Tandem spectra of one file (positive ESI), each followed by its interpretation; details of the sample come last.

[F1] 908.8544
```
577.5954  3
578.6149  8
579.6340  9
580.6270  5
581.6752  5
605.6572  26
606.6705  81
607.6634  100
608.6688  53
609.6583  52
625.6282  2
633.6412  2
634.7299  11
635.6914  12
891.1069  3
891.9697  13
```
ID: Best ion formula, uncertain: C57H112NO6+. What was isolated is the M+2 isotope of that ion. Retention 29.6 min.

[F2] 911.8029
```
95.0854  2 C7H11+
97.1012  1 C7H13+
109.1012  2 C8H13+
111.1169  1
121.1013  1
123.1170  1 C9H15+
135.1172  1
137.1328  1
265.2531  1 C18H33O+
267.2690  1 C18H35O+
577.5209  2 C37H69O4+
578.5246  1
579.5351  2 C37H71O4+
580.5396  1
599.5031  2 C37H68NaO4+
600.5067  1
601.5175  2
602.5213  1
605.5516  20 C39H73O4+
606.5555  8
607.5660  12 C39H75O4+
608.5709  4
609.5730  1
627.5333  21 C39H72NaO4+
628.5375  9
629.5479  11
630.5526  4
631.5555  1
633.5822  4 C41H77O4+
634.5867  1
655.5647  4 C41H76NaO4+
656.5692  1
911.8058  100 C57H108NaO6+ precursor
```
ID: C57H108NaO6+; most likely C57H108O6 as [M+Na]+. No structure assigned. Likely class: Glycerolipids. Retention 29.5 min.

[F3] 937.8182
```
599.6276  15
625.6600  43
626.6471  7
627.6842  36
628.6813  5
633.6342  8 C46H81+
653.7131  47
654.9102  10
655.7122  100 C47H91+
656.6902  15
681.6911  24 C48H89O+
```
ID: C59H110NaO6+; most likely C59H110O6 as [M+Na]+. No structure assigned. Likely class: Glycerolipids. A better scan would help confirm this. Retention 29.6 min.

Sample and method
Species: Homo sapiens
Mass spectrometer: LTQ Velos ETD
Method: LC-MS/MS lipidomics positive mode
Material: blood plasma
Clinical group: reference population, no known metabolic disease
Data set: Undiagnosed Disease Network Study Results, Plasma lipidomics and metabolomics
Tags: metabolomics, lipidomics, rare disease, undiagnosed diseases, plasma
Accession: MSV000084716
